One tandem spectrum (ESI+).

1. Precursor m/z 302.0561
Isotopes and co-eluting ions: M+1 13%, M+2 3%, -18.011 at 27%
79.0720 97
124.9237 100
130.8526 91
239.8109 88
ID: Reads as inorganic or metal-containing ion. (p = 0.65). Elutes at 20.8 min.

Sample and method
Source: Homo sapiens
Instrument: Thermo Q Exactive Orbitrap
Sample: genotype: wild type; time: 24 hours; method: reversed phase C18, positive mode; material: lung cancer cells; strain: A549; treatment: 10pc FBS and [U-13C6] glucose
Study: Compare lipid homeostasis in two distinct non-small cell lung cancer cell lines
